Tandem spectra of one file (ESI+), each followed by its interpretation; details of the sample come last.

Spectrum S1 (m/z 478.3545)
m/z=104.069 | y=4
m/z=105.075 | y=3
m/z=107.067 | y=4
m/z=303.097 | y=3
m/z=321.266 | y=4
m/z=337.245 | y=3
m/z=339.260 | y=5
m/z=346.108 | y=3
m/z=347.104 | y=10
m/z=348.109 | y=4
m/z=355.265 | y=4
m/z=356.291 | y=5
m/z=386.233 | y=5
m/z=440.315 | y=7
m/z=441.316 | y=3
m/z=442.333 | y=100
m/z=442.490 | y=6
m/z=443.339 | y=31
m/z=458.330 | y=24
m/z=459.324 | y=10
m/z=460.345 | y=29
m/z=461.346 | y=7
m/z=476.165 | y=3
C28H48NO5+; most likely C28H47NO5 as [M+H]+. No structure assigned. Observed at 17.7 min.
Peak assignments: 460.345 = C28H46NO4+ (loss of H2O); 442.333 = C28H44NO3+ (loss of 2 H2O)

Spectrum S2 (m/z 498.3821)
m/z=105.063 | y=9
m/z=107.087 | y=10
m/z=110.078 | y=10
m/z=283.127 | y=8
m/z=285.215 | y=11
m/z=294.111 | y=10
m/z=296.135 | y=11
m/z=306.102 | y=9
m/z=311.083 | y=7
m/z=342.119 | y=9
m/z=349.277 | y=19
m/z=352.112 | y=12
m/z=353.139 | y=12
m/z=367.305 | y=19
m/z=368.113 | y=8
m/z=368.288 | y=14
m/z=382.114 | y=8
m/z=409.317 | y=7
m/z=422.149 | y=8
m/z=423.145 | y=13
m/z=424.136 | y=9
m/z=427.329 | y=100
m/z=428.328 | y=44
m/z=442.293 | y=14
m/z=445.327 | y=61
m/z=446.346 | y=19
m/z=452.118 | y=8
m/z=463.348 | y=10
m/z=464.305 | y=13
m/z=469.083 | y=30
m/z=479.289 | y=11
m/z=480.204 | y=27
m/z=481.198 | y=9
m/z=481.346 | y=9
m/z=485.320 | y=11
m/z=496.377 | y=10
Best ion formula, uncertain: C28H52NO6+. Observed at 18.6 min.
Peak assignments: 446.346 = C24H48NO6+ (loss of C4H4); 445.327 = C28H45O4+ (loss of 2 H2O + NH3); 107.087 = C8H11+

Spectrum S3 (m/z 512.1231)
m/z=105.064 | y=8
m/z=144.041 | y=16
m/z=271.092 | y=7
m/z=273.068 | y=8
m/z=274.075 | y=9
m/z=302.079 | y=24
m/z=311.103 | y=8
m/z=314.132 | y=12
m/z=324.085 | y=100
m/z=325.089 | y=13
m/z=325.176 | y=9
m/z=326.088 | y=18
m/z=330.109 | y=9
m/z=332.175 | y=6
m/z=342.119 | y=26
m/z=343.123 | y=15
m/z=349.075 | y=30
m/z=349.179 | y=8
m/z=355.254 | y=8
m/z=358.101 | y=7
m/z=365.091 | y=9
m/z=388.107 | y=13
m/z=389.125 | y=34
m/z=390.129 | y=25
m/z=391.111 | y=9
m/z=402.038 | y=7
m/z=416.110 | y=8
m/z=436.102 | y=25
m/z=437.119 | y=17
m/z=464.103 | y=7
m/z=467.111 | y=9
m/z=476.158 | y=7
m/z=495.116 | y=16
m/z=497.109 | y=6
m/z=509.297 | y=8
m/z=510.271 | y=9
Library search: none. Formula candidates: C21H23N5NaO7S+ (score 0.09, explains 100%). By mass alone: 105.064 C3H9N2O2+. Observed at 18.2 min.

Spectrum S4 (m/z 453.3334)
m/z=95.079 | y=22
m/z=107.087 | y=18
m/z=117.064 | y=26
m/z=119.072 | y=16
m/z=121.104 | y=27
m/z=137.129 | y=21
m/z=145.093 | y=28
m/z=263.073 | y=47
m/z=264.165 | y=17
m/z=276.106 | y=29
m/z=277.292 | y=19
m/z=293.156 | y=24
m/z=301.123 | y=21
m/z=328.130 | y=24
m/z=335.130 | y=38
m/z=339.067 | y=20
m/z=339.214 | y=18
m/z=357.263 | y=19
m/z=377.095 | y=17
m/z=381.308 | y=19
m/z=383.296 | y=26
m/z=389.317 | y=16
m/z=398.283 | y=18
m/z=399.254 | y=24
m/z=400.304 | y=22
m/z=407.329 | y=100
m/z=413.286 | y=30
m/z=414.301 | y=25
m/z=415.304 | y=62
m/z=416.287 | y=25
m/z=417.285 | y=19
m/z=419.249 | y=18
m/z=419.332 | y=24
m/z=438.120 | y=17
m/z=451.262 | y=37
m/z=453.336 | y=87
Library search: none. No formula scored well. Neutral losses: CH2O2 to 407.329, CH2O2 + H2O to 389.317. By mass alone: 117.064 C4H9N2O2+, 107.087 C8H11+. Observed at 17.9 min.

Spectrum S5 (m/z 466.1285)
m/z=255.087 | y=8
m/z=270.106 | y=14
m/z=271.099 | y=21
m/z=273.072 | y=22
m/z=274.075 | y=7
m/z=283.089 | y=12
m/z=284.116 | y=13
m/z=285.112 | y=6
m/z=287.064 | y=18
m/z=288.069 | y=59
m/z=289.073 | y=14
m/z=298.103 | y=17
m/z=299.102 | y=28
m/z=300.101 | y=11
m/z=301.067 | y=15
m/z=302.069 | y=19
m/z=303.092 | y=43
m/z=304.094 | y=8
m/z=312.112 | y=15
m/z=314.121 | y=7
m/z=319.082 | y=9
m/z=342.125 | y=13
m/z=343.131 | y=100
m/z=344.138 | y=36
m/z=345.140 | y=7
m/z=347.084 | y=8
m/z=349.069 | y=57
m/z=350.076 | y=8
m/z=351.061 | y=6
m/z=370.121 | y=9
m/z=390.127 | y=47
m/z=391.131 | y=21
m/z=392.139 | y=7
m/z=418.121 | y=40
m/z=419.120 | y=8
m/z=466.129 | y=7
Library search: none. Formula candidates: C20H24N3O8S+ (score 0.15, explains 100%). Neutral losses: CH4S to 418.121. Observed at 17.7 min.

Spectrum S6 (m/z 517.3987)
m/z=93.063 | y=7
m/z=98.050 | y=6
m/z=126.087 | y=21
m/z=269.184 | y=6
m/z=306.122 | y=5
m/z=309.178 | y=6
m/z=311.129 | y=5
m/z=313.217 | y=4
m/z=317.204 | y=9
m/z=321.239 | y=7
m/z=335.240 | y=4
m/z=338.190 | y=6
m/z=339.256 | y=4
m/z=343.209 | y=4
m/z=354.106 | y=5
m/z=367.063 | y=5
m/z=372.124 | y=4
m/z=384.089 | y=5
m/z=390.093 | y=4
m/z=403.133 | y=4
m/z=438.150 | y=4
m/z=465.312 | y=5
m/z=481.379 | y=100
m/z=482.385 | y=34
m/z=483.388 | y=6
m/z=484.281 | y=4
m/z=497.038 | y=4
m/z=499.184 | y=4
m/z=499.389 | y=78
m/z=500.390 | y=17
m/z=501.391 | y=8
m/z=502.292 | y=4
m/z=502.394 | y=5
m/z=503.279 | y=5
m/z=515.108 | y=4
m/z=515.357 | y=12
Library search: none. Formula candidates: C29H54N2NaO4+ (score 0.24, explains 61%); C26H53N4O6+ (score 0.22, explains 58%). Neutral losses: H2O to 499.389, 2 H2O to 481.379. Observed at 18.1 min.

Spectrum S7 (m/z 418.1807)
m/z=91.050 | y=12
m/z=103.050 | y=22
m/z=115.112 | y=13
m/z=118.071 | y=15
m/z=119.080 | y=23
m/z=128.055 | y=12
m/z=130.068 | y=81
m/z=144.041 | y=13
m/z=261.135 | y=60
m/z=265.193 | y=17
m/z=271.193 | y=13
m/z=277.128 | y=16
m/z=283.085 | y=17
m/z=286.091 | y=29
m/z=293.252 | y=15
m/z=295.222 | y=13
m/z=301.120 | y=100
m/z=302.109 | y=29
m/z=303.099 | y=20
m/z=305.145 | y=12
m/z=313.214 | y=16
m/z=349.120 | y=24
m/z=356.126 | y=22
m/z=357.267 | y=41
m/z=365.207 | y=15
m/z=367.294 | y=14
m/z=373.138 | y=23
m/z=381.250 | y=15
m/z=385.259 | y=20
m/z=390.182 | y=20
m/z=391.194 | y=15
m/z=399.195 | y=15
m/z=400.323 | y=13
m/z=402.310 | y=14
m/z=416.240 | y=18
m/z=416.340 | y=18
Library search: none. No formula scored well. Neutral losses: CO to 390.182. Observed at 18.1 min.

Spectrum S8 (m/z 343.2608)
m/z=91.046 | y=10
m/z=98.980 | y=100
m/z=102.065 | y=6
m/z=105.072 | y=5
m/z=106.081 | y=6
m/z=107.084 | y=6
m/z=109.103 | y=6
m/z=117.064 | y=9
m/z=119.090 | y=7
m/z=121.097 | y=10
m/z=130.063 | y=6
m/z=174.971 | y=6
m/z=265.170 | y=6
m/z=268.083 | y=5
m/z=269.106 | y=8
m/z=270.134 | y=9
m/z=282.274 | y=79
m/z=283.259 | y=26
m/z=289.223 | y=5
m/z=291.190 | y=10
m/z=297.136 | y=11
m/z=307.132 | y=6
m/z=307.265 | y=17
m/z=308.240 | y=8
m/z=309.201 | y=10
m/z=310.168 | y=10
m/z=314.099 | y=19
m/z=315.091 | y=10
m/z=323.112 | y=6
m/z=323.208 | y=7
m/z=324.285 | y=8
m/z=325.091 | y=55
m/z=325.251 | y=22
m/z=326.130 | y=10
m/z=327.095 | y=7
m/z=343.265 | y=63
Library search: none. No formula scored well. Neutral losses: H2O to 325.251. By mass alone: 117.064 C4H9N2O2+, 109.103 C8H13+, 102.065 C3H8N3O+. Observed at 18.6 min.

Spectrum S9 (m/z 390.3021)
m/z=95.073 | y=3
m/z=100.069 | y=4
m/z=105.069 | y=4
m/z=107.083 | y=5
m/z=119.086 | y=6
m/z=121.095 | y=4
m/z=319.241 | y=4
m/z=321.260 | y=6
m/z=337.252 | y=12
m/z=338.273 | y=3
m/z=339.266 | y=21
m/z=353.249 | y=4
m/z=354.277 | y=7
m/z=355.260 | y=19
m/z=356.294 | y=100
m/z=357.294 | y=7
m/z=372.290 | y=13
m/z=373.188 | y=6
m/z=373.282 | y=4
Best ion formula, uncertain: C24H40NO3+. Observed at 17.8 min.

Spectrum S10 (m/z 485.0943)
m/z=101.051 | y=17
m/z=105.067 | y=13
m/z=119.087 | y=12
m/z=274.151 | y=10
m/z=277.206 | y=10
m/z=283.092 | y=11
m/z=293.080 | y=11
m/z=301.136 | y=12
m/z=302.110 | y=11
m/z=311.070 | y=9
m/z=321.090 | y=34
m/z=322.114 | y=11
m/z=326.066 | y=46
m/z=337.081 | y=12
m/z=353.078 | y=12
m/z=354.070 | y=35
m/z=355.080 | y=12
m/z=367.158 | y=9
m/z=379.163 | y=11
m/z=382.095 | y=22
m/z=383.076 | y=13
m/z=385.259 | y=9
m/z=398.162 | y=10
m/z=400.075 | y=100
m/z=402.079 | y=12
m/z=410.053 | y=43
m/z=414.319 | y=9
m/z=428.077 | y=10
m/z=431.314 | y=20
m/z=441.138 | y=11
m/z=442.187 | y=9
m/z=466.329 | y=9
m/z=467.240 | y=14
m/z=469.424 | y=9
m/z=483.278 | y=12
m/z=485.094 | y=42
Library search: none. Formula candidates: C14H22N4O13P+ (score 0.10, explains 83%). Observed at 18.1 min.

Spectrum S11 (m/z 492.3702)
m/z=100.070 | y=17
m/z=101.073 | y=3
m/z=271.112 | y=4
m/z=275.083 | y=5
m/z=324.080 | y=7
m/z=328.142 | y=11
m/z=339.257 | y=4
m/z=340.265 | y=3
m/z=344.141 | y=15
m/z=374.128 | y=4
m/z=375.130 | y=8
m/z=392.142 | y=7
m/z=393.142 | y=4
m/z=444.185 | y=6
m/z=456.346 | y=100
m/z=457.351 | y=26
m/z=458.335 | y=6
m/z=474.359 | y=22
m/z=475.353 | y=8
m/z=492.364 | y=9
C29H50NO5+; most likely C29H49NO5 as [M+H]+. No structure assigned. Observed at 18.1 min.
Peak assignments: 492.364 = precursor; 474.359 = C29H48NO4+ (loss of H2O); 456.346 = C29H46NO3+ (loss of 2 H2O)

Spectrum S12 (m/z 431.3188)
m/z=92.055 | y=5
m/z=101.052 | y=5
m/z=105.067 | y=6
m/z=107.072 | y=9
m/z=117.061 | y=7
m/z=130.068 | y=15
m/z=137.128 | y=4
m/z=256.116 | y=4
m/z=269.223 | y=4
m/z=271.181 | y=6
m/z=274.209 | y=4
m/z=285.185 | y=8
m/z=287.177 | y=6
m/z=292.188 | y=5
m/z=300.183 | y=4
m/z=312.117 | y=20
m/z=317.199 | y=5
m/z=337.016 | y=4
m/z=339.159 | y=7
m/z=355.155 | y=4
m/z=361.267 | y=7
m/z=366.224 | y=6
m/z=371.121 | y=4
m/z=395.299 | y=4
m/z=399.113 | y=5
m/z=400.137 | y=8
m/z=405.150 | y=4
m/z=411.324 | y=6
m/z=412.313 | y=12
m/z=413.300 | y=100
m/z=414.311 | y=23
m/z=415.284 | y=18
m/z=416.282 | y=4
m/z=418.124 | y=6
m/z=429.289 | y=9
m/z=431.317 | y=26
Best ion formula, uncertain: C27H43O4+. Possibly formed in the source. Some main peaks are unassigned, so the spectrum may be mixed. Observed at 17.9 min.

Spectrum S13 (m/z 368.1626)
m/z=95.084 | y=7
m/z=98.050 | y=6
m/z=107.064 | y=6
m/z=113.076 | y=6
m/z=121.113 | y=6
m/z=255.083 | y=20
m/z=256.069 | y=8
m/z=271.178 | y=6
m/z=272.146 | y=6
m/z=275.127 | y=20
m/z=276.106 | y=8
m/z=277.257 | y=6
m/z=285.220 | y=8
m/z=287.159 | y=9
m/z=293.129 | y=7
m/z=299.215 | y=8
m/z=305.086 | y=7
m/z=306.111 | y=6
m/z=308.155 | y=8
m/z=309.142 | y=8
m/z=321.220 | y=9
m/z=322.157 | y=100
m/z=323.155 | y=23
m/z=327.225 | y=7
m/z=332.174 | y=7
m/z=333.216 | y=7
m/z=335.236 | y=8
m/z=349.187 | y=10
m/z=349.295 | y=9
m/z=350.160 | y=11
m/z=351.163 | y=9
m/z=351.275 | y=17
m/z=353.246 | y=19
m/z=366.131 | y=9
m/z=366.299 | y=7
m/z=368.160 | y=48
C20H22N3O4+; most likely C20H21N3O4 as [M+H]+. No structure assigned. Observed at 18.7 min.
Chance of each structure for C20H21N3O4 [M+H]+: Neocitrullamon, NC(CCCN1C(=O)NC(c2ccccc2)(c2ccccc2)C1=O)C(=O)O, p=47%; not listed, p=53%
Peak assignments: 368.160 = precursor; 322.157 = C19H20N3O2+ (loss of CH2O2); 306.111 = C19H16NO3+ (loss of CH6N2O); 293.129 = C18H17N2O2+ (loss of C2H5NO2); 275.127 = C16H19O4+ (loss of C4H3N3); 256.069 = C13H10N3O3+; 255.083 = C19H11O+; 95.084 = C7H11+

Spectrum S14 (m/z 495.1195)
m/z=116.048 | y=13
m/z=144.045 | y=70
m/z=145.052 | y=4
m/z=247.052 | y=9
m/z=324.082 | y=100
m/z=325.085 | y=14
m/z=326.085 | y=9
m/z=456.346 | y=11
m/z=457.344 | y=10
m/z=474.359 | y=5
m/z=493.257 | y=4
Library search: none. Formula candidates: C20H23N4O9S+ (score 0.13, explains 74%). Observed at 18.2 min.

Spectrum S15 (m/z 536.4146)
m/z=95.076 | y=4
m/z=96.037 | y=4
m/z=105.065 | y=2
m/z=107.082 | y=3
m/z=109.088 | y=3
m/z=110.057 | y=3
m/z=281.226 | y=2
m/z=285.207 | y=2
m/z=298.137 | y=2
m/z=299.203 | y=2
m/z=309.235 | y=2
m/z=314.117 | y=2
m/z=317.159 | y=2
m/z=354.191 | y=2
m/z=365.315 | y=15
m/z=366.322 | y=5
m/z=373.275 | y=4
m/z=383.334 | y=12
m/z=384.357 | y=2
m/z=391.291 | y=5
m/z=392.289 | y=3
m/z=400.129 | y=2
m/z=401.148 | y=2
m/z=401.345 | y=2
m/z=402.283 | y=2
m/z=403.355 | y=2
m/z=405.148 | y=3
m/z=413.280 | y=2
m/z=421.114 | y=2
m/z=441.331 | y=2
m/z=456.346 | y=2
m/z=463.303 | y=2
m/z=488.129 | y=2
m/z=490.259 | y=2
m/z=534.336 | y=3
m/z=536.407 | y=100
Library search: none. No formula scored well. By mass alone: 105.065 C3H9N2O2+. Observed at 18.6 min.

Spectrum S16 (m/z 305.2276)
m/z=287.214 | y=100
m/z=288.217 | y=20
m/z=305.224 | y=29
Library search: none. Formula candidates: C16H34O3P+ (score 0.32, explains 54%); C15H33N2O2S+ (score 0.10, explains 54%). Observed at 18.7 min.

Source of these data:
Organisms in the study include: Salinispora, Pseudomonas stutzeri, Pseudomonas plecoglossicida, Bacillus velezensis
MS platform: micrOTOF-Q II
Preparation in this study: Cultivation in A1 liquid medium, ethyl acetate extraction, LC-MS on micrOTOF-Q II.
Extract: ethyl acetate
Material: culture extract
Medium: A1 liquid medium
Project: Dataset Creation from GNPS Molcular Networking - LOTE03
Repository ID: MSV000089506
